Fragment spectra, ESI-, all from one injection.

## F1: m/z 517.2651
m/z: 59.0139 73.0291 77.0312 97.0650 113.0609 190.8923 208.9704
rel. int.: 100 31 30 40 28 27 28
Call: Ion formula probably C25H41O11-. Another ion of the same compound would help confirm this. The spectrum may be mixed. It comes off at 586 s. Energy setting: 30.
Peaks:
  59.0139 C2H3O2-
  73.0291 C3H5O2-
  97.0650 C6H9O-
  113.0609 C6H9O2-

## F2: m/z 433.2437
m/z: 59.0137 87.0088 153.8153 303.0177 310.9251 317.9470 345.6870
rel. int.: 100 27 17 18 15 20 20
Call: Ion formula probably C21H37O9-. Another ion of the same compound would help confirm this. The spectrum may be mixed. It comes off at 586 s. Energy setting: 30.
Peaks:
  59.0137 C2H3O2-
  87.0088 C3H3O3-

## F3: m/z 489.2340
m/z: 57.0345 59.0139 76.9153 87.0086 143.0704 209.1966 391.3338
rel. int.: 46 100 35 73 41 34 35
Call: Ion formula probably C23H37O11-. A better scan would help confirm this. The spectrum may be mixed. It comes off at 586 s. Energy setting: 30.
Peaks:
  57.0345 C3H5O-
  59.0139 C2H3O2-
  87.0086 C3H3O3-
  143.0704 C7H11O3-

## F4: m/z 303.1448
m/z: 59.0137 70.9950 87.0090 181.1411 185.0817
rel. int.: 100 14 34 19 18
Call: Composition C14H23O7-; not identified further. A better scan would help confirm this. The spectrum may be mixed. It comes off at 585 s. Energy setting: 30.
Peaks:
  59.0137 C2H3O2-
  87.0090 C3H3O3-
  185.0817 C9H13O4-

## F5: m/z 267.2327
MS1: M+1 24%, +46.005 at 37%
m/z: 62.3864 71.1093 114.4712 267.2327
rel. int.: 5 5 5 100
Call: Composition C17H31O2-; not identified further. A better scan would help confirm this. It comes off at 588 s. Energy setting: 30.

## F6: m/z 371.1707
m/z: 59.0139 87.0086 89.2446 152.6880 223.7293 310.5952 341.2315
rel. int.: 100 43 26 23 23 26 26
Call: Composition C18H27O8-; not identified further. The spectrum may be mixed. It comes off at 587 s. Energy setting: 30.
Peaks:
  59.0139 C2H3O2-
  87.0086 C3H3O3-

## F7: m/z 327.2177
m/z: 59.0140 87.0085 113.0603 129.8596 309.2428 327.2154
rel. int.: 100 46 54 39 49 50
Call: Ion formula probably C18H31O5-. A better scan would help confirm this. The spectrum may be mixed. It comes off at 586 s. Energy setting: 30.
Peaks:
  59.0140 C2H3O2-
  87.0085 C3H3O3-
  113.0603 C6H9O2-
  327.2154 C18H31O5- (precursor)

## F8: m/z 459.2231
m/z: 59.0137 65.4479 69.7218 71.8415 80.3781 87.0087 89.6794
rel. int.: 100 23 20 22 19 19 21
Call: Ion formula probably C22H35O10-. A better scan would help confirm this. The spectrum may be mixed. It comes off at 587 s. Energy setting: 30.
Peaks:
  59.0137 C2H3O2-
  87.0087 C3H3O3-

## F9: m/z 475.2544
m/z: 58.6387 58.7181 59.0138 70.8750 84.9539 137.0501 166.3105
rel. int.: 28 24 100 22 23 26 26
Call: Composition C23H39O10-; not identified further. A better scan would help confirm this. Much of the strong signal is not assigned to this ion. The spectrum may be mixed. It comes off at 587 s. Energy setting: 30.

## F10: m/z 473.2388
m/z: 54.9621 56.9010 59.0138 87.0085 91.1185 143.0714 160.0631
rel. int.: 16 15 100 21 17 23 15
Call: Ion formula probably C23H37O10-. A better scan would help confirm this. The spectrum may be mixed. It comes off at 587 s. Energy setting: 30.
Peaks:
  59.0138 C2H3O2-
  87.0085 C3H3O3-
  143.0714 C7H11O3-

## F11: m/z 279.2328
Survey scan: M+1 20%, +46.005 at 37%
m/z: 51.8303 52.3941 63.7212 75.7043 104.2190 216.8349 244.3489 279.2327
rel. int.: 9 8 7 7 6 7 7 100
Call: Ion formula probably C18H31O2-. A better scan would help confirm this. It comes off at 587 s. Energy setting: 30.

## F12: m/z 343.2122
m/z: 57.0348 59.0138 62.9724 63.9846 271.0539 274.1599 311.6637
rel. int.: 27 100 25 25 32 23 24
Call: Ion formula probably C18H31O6-. The spectrum may be mixed. It comes off at 587 s. Energy setting: 30.

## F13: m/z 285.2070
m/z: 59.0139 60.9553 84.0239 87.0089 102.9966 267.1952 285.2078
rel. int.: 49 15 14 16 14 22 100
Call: Composition C16H29O4-; not identified further. The spectrum may be mixed. It comes off at 587 s. Energy setting: 30.

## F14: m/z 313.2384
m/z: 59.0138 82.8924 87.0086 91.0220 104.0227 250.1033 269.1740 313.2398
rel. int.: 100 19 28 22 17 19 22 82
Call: Composition C18H33O4-; not identified further. A better scan would help confirm this. The spectrum may be mixed. It comes off at 585 s. Energy setting: 30.
Peaks:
  59.0138 C2H3O2-
  87.0086 C3H3O3-
  313.2398 C18H33O4- (precursor)

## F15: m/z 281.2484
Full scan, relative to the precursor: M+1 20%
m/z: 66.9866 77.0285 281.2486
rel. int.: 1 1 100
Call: Ion formula probably C18H33O2-. A better scan would help confirm this. It comes off at 588 s. Energy setting: 30.

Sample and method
Sample origin: Caenorhabditis elegans
Mass spectrometer: Thermo Orbitrap ID-X Tribrid
Study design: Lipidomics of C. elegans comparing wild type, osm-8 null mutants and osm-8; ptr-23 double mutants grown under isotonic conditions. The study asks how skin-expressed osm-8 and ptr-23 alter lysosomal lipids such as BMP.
Sample metadata: medium: NGM plates with OP50, 51 mM NaCl; material: whole worms (day 1 adults); method: negative mode lipidomics, C18; time: day 1 adult; genotype: wild type
Data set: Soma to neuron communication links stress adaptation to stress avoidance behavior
